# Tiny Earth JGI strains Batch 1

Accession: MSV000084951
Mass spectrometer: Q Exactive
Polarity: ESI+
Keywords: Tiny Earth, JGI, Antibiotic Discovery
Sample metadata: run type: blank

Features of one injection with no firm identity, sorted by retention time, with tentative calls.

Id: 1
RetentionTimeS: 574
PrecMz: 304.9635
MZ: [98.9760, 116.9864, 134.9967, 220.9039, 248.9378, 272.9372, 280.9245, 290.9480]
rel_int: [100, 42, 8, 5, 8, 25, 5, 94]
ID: Reads as inorganic or metal-containing ion.

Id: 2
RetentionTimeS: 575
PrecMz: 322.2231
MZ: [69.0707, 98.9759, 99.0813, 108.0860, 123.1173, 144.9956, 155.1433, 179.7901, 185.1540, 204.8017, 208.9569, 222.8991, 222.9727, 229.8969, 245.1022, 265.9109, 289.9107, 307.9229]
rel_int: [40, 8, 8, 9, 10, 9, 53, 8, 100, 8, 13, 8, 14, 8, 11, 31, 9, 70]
annotation: ["C5H9+", null, "C6H11O+", null, "C9H15+ (C6H17NO6 lost)", null, "C10H19O+ (C5H13NO5 lost)", null, "C11H21O2+ (C4H11NO4 lost)", null, null, null, null, null, null, null, null, null]
ID: Ion formula probably C15H32NO6+.

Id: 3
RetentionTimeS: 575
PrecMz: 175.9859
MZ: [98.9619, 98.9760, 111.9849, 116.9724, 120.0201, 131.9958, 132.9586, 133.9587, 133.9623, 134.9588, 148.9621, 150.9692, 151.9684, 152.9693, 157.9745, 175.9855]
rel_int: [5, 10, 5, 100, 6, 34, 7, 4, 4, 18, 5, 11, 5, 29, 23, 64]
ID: Reads as inorganic or metal-containing ion.

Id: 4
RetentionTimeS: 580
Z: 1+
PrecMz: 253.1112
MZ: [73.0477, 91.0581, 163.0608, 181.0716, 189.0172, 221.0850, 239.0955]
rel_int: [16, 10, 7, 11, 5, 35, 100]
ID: Neutral losses: CH4O to 221.0850, C6H12O6 to 73.0477. By mass alone: 163.0608 C6H11O5+. Ranked ion formulas (unconfirmed): C10H21O5S+ 0.32.

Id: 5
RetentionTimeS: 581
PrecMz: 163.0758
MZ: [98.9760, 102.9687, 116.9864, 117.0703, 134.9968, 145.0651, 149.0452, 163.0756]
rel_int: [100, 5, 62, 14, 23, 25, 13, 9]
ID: Reads as calcium adduct ion (CaC4H15N2O2+).

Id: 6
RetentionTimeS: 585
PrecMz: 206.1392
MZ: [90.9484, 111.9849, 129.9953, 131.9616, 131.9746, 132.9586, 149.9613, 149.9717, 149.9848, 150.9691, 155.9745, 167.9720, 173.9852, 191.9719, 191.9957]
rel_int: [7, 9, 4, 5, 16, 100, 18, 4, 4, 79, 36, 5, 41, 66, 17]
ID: Ion formula probably C9H20NO4+. Some main peaks are unassigned, so the spectrum may be mixed.

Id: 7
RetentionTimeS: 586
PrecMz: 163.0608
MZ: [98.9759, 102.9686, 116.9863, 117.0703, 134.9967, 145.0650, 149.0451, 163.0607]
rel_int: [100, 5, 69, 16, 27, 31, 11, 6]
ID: By mass alone: 149.0451 C5H9O5+.

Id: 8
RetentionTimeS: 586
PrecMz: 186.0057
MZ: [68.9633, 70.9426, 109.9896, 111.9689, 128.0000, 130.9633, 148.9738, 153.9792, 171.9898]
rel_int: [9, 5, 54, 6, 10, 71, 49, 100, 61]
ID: Reads as inorganic or metal-containing ion.
